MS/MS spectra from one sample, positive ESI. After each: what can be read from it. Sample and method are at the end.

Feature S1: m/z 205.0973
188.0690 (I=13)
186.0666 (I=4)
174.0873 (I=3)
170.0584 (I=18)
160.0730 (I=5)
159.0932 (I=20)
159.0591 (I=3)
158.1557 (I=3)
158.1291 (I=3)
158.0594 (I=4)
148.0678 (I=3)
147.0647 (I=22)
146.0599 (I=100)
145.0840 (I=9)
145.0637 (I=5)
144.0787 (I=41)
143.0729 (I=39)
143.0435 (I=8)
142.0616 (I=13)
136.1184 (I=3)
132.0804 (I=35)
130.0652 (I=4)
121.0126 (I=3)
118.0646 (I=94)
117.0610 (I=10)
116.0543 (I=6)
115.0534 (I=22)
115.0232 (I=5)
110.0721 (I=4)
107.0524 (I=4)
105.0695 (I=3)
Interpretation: [M+H]+ of C11H12N2O2, probably Tryptophan, NC(Cc1c[nH]c2ccccc12)C(=O)O. Class: Indoles and derivatives. RT 50 s.
Chance of each structure for C11H12N2O2 [M+H]+: Tryptophan, NC(Cc1c[nH]c2ccccc12)C(=O)O: 70%; not listed: 30%
Peaks: m/z 188.0690 C11H10NO2+ (NH3 lost); m/z 170.0584 C11H8NO+ (H2O + NH3 lost); m/z 146.0599 C9H8NO+ (C2H5NO lost); m/z 145.0637 C10H9O+ (CH4N2O lost); m/z 132.0804 C9H10N+ (*Cc1c[nH]c2ccccc12); m/z 118.0646 C8H8N+ (*c1c[nH]c2ccccc12); m/z 115.0534 C9H7+ (C2H6N2O2 lost)

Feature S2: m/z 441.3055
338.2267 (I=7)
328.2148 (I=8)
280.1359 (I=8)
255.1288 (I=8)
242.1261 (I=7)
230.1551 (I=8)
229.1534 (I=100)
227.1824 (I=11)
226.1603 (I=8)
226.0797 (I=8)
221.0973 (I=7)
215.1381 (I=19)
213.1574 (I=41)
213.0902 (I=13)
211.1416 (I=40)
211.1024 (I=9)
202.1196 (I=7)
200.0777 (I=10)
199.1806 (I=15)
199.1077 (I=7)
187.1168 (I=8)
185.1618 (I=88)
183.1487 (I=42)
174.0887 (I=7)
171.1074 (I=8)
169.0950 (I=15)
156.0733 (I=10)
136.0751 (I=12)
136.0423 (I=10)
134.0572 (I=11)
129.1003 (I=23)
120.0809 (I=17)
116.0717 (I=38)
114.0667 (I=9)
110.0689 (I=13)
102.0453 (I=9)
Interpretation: Tentative composition C22H41N4O5+. RT 212 s.
Peaks: m/z 229.1534 C11H21N2O3+; m/z 226.1603 C16H20N+; m/z 226.0797 C9H12N3O4+; m/z 221.0973 C16H13O+; m/z 215.1381 C10H19N2O3+; m/z 213.1574 C11H21N2O2+; m/z 213.0902 C14H13O2+; m/z 211.1024 C5H15N4O5+; m/z 199.1806 C11H23N2O+; m/z 199.1077 C9H15N2O3+; m/z 187.1168 C7H15N4O2+; m/z 183.1487 C10H19N2O+; m/z 136.0751 C8H10NO+; m/z 120.0809 C8H10N+; m/z 116.0717 C5H10NO2+; m/z 114.0667 C4H8N3O+

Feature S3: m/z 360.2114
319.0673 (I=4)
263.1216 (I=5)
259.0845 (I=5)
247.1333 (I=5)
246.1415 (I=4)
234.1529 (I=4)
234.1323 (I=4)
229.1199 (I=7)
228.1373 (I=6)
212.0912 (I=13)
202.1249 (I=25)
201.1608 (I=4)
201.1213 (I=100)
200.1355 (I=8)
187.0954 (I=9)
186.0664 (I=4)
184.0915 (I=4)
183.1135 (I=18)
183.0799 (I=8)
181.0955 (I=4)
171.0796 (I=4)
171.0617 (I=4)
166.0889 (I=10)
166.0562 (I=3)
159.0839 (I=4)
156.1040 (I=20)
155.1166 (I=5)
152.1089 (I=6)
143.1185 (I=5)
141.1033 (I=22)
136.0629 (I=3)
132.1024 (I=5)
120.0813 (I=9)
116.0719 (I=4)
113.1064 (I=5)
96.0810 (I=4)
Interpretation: Tentative composition C16H30N3O6+. RT 173 s.
Peaks: m/z 263.1216 C10H19N2O6+ (C6H11N lost); m/z 247.1333 C15H19O3+; m/z 228.1373 C15H18NO+; m/z 212.0912 C10H14NO4+; m/z 201.1213 C9H17N2O3+; m/z 187.0954 C9H15O4+; m/z 184.0915 C4H14N3O5+; m/z 183.1135 C9H15N2O2+; m/z 183.0799 C13H11O+; m/z 181.0955 C9H13N2O2+; m/z 155.1166 C8H15N2O+; m/z 143.1185 C7H15N2O+; m/z 141.1033 C7H13N2O+; m/z 132.1024 C6H14NO2+; m/z 120.0813 C8H10N+; m/z 113.1064 C6H13N2+

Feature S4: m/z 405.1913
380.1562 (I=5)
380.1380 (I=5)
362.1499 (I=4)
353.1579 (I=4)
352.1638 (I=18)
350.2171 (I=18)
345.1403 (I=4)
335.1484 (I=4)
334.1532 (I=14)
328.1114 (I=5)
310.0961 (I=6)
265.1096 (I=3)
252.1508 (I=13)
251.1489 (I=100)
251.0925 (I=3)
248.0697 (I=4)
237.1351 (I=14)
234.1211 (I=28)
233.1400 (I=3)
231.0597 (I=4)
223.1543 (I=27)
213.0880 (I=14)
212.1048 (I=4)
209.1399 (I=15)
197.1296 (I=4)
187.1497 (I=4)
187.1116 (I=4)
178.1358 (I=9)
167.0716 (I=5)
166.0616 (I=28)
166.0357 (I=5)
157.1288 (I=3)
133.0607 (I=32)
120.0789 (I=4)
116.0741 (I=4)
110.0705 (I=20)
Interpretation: Tentative formulas, best first: C23H25N4O3+, score 0.31. RT 185 s.

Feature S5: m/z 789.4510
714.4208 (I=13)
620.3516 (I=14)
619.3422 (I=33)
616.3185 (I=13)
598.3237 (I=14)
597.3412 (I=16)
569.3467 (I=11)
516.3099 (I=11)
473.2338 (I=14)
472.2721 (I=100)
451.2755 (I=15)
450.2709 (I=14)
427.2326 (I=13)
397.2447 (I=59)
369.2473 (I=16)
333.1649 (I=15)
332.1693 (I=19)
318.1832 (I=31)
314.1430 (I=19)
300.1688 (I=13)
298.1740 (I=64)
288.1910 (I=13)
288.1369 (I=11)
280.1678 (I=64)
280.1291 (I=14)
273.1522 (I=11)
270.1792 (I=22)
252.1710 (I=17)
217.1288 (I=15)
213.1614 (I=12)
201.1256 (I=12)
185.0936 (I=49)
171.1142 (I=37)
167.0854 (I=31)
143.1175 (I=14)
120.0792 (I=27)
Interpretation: Likely formula C38H60N8O10 ([M+H]+, ion C38H61N8O10+). Class: Polypeptides. RT 229 s.
Peaks: m/z 714.4208 C36H56N7O8+ (C2H5NO2 lost); m/z 616.3185 C32H46N3O9+; m/z 280.1678 C19H22NO+; m/z 273.1522 C6H21N6O6+; m/z 252.1710 C13H22N3O2+; m/z 217.1288 C8H17N4O3+; m/z 213.1614 C16H21+; m/z 167.0854 C13H11+; m/z 143.1175 C7H15N2O+; m/z 120.0792 C8H10N+

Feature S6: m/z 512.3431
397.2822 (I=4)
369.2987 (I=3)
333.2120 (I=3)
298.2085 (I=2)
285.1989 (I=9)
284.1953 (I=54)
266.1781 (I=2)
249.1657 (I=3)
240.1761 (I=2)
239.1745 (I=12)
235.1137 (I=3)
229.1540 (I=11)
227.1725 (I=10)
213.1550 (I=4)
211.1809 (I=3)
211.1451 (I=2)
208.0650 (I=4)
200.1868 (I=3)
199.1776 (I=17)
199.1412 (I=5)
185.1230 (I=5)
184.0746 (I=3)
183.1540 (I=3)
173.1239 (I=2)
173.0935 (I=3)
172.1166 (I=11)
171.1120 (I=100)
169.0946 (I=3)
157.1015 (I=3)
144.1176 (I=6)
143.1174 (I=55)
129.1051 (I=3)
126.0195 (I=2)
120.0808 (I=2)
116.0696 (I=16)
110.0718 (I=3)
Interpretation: Likely formula C25H45N5O6 ([M+H]+, ion C25H46N5O6+). RT 219 s.
Peaks: m/z 284.1953 C14H26N3O3+; m/z 239.1745 C13H23N2O2+; m/z 229.1540 C11H21N2O3+; m/z 171.1120 C8H15N2O2+; m/z 143.1174 C7H15N2O+; m/z 116.0696 C5H10NO2+

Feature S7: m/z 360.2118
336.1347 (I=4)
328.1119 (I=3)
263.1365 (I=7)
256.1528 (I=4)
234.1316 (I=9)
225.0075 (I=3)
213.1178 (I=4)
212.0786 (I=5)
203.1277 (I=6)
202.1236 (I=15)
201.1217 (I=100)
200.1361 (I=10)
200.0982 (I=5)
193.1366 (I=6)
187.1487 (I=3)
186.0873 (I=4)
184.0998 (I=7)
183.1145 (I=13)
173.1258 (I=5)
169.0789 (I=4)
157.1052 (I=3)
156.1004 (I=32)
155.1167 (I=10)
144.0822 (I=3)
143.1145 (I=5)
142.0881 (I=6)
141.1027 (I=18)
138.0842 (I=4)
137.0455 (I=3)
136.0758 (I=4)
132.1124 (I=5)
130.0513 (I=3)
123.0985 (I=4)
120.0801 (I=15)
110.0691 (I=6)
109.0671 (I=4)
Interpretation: Tentative composition C16H30N3O6+. RT 173 s.
Peaks: m/z 263.1365 C14H19N2O3+ (C2H11NO3 lost); m/z 234.1316 C10H20NO5+; m/z 201.1217 C9H17N2O3+; m/z 186.0873 C7H12N3O3+; m/z 156.1004 C8H14NO2+; m/z 155.1167 C8H15N2O+; m/z 141.1027 C7H13N2O+; m/z 136.0758 C8H10NO+; m/z 132.1124 C5H14N3O+; m/z 120.0801 C8H10N+

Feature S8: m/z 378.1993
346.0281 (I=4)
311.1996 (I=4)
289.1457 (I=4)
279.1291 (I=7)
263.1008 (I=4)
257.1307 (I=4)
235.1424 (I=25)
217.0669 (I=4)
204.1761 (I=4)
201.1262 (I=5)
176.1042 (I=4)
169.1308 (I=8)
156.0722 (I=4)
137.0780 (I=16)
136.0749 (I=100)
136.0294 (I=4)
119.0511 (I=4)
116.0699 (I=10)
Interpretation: [M+H]+ of C19H27N3O5; probably Tyr-Val-Pro, CC(C)C(NC(=O)C(N)Cc1ccc(O)cc1)C(=O)N1CCCC1C(=O)O or a near isomer. Class: Carboxylic acids and derivatives. This scan alone may not settle the call. RT 116 s.
Chance of each structure for C19H27N3O5 [M+H]+: Tyr-Val-Pro, CC(C)C(NC(=O)C(N)Cc1ccc(O)cc1)C(=O)N1CCCC1C(=O)O: 73%; not listed: 27%
Peaks: m/z 235.1424 C13H19N2O2+; m/z 201.1262 C14H17O+; m/z 136.0749 C8H10NO+; m/z 116.0699 C5H10NO2+

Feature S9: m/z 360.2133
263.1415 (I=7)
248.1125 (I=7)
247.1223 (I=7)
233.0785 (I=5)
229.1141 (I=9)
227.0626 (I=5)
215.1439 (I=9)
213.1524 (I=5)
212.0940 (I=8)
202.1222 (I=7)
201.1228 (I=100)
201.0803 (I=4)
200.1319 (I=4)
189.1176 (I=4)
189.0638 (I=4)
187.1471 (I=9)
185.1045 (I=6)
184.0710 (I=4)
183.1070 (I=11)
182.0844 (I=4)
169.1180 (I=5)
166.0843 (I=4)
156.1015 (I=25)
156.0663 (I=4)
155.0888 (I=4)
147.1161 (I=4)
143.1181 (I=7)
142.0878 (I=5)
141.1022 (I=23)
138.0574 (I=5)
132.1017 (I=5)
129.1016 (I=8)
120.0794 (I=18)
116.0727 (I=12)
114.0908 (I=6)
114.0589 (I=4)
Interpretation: Likely formula C16H29N3O6 ([M+H]+, ion C16H30N3O6+). Class: Polypeptides. This scan alone may not settle the call. RT 177 s.
Chance of each structure for C16H29N3O6 [M+H]+: Asp-Ile-Ile, CCC(C)C(NC(=O)C(NC(=O)C(N)CC(=O)O)C(C)CC)C(=O)O: 9%; Asp-Leu-Ile, CCC(C)C(NC(=O)C(CC(C)C)NC(=O)C(N)CC(=O)O)C(=O)O: 6%; Asp-Leu-Leu, CC(C)CC(NC(=O)C(CC(C)C)NC(=O)C(N)CC(=O)O)C(=O)O: 6%; Asp-Ile-Leu, CCC(C)C(NC(=O)C(N)CC(=O)O)C(=O)NC(CC(C)C)C(=O)O: 6%; not listed: 73%
Peaks: m/z 248.1125 C10H18NO6+; m/z 233.0785 C8H13N2O6+; m/z 215.1439 C15H19O+; m/z 202.1222 C13H16NO+; m/z 201.1228 C9H17N2O3+; m/z 187.1471 C14H19+; m/z 184.0710 C7H10N3O3+; m/z 166.0843 C9H12NO2+; m/z 156.1015 C8H14NO2+; m/z 147.1161 C11H15+; m/z 143.1181 C7H15N2O+; m/z 141.1022 C7H13N2O+; m/z 132.1017 C6H14NO2+; m/z 129.1016 C6H13N2O+; m/z 120.0794 C8H10N+; m/z 114.0908 C6H12NO+

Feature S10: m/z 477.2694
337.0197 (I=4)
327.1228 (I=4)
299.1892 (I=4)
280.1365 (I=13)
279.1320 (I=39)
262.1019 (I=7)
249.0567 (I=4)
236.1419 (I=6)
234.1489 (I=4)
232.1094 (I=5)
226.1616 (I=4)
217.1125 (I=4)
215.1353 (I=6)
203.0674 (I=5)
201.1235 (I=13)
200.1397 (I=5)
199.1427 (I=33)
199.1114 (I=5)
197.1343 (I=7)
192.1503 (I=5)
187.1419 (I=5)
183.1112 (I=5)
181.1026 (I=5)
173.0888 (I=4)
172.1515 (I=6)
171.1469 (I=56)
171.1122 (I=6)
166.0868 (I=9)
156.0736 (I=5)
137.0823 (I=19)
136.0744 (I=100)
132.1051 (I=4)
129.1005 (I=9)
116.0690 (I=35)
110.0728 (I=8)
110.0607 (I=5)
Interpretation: Likely formula C24H36N4O6 ([M+H]+, ion C24H37N4O6+). RT 177 s.
Peaks: m/z 299.1892 C10H27N4O6+; m/z 279.1320 C14H19N2O4+; m/z 262.1019 C9H16N3O6+; m/z 236.1419 C17H18N+; m/z 234.1489 C14H20NO2+; m/z 203.0674 C7H11N2O5+; m/z 201.1235 C9H17N2O3+; m/z 200.1397 C9H18N3O2+; m/z 199.1427 C10H19N2O2+; m/z 199.1114 C14H15O+; m/z 183.1112 C9H15N2O2+; m/z 171.1122 C8H15N2O2+; m/z 166.0868 C9H12NO2+; m/z 137.0823 C6H9N4+; m/z 136.0744 C8H10NO+; m/z 129.1005 C6H13N2O+; m/z 110.0607 C6H8NO+

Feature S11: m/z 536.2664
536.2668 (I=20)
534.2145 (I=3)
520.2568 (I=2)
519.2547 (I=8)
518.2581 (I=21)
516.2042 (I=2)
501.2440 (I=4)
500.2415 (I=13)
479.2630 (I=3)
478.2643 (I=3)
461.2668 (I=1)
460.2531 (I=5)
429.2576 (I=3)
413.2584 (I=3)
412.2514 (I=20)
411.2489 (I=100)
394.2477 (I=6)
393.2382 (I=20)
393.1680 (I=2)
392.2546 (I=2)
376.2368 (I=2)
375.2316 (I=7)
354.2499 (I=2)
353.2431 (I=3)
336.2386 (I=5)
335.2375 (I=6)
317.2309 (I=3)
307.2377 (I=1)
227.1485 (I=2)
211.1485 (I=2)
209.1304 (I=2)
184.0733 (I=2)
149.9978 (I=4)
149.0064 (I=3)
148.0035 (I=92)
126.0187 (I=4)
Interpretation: Tentatively CC(CCC(=O)NCCS(=O)(=O)O)C1CCC2C3C(O)CC4CC(O)CCC4(C)C3CC(=O)C12C or a related isomer (C26H43NO7S, [M+Na]+). Class: Steroids and steroid derivatives. RT 239 s.
Peaks: m/z 536.2668 C26H43NNaO7S+ (precursor); m/z 518.2581 C26H41NNaO6S+ (H2O lost); m/z 460.2531 C26H38NO4S+ (H5NaO3 lost); m/z 411.2489 C24H36NaO4+; m/z 336.2386 C16H34NO6+; m/z 149.9978 C5H5NNaOS+

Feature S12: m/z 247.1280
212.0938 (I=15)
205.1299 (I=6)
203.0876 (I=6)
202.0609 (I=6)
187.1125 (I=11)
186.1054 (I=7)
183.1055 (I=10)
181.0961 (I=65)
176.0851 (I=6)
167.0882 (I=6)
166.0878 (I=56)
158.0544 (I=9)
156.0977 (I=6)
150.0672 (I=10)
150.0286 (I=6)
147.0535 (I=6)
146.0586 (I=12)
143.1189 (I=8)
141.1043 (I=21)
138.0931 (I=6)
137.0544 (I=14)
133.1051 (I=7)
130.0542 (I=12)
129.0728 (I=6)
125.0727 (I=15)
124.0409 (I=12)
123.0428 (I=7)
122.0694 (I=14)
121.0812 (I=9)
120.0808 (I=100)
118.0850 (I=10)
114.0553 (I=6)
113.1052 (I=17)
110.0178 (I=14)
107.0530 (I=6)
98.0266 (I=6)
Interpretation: Tentatively aspartylleucine, CC(C)CC(NC(=O)C(N)CC(=O)O)C(=O)O or a related isomer (C10H18N2O5, [M+H]+). Class: Carboxylic acids and derivatives. This scan alone may not settle the call. RT 31 s.
Peaks: m/z 181.0961 C9H13N2O2+ (CH6O3 lost); m/z 147.0535 C8H7N2O+; m/z 146.0586 C9H8NO+; m/z 143.1189 C7H15N2O+; m/z 137.0544 C3H9N2O4+; m/z 123.0428 C7H7O2+; m/z 120.0808 C8H10N+; m/z 118.0850 C5H12NO2+; m/z 114.0553 C5H8NO2+

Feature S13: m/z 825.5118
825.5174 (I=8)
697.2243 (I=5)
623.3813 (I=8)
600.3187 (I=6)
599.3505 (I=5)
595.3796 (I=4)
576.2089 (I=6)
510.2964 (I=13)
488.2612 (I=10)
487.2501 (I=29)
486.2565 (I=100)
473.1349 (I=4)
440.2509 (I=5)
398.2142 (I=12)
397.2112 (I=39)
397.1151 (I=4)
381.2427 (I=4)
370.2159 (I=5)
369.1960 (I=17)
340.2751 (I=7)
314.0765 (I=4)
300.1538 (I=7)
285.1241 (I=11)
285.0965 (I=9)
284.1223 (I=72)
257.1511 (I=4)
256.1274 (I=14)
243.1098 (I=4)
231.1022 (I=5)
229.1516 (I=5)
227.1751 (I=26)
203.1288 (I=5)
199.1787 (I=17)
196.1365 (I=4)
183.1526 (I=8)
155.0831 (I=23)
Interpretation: Tentative composition C39H69N8O11+. RT 237 s.
Peaks: m/z 600.3187 C27H46N5O10+; m/z 473.1349 C15H21N8O10+; m/z 340.2751 C22H34N3+; m/z 256.1274 C11H18N3O4+; m/z 227.1751 C12H23N2O2+

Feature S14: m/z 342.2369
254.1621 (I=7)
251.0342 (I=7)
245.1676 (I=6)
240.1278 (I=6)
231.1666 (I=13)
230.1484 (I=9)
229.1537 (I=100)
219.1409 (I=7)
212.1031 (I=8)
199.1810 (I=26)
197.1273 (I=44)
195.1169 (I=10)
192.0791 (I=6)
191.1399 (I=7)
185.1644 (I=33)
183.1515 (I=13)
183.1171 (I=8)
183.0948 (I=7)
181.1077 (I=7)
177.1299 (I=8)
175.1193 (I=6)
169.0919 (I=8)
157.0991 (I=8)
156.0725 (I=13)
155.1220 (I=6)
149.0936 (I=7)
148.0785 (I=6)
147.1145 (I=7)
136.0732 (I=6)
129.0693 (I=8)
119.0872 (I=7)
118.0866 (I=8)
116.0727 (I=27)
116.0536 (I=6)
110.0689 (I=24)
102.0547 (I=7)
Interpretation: Likely formula C17H31N3O4 ([M+H]+, ion C17H32N3O4+). RT 183 s.
Peaks: m/z 230.1484 C10H20N3O3+; m/z 229.1537 C11H21N2O3+; m/z 212.1031 C9H14N3O3+; m/z 199.1810 C11H23N2O+; m/z 197.1273 C10H17N2O2+; m/z 195.1169 C15H15+; m/z 191.1399 C8H19N2O3+; m/z 185.1644 C10H21N2O+; m/z 183.1171 C14H15+; m/z 129.0693 C10H9+; m/z 118.0866 C5H12NO2+; m/z 102.0547 C4H8NO2+

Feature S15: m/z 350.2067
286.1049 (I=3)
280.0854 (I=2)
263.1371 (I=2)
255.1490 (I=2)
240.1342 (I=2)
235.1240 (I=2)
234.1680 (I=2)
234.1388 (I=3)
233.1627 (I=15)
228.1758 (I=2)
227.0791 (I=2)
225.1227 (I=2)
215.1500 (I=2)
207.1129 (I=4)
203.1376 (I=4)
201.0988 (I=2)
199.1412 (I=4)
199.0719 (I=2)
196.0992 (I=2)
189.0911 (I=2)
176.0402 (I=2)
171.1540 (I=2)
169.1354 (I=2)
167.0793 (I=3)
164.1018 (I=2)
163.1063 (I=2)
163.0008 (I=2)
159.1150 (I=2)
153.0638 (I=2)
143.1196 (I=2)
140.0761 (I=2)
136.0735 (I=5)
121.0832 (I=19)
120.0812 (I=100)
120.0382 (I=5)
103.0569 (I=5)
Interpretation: Tentatively Phe-Ala-Leu, CC(C)CC(NC(=O)C(C)NC(=O)C(N)Cc1ccccc1)C(=O)O or a related isomer (C18H27N3O4, [M+H]+). Class: Carboxylic acids and derivatives. RT 162 s.
Chance of each structure for C18H27N3O4 [M+H]+: Phe-Ala-Ile, CCC(C)C(NC(=O)C(C)NC(=O)C(N)Cc1ccccc1)C(=O)O: 16%; Phe-Leu-Ala, CC(C)CC(NC(=O)C(N)Cc1ccccc1)C(=O)NC(C)C(=O)O: 11%; Phe-Ile-Ala, CCC(C)C(NC(=O)C(N)Cc1ccccc1)C(=O)NC(C)C(=O)O: 5%; Leu-Phe-Ala, CC(C)CC(N)C(=O)NC(Cc1ccccc1)C(=O)NC(C)C(=O)O: 4%; Phe-Ala-Leu, CC(C)CC(NC(=O)C(C)NC(=O)C(N)Cc1ccccc1)C(=O)O: 4%; not listed: 60%
Peaks: m/z 233.1627 C14H21N2O+; m/z 203.1376 C9H19N2O3+; m/z 120.0812 C8H10N+

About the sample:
Source given for the study: animalia
MS platform: maXis
Preparation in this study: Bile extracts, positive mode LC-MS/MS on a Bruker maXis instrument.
Method: positive mode LC-MS/MS, maXis
Material: bile
Data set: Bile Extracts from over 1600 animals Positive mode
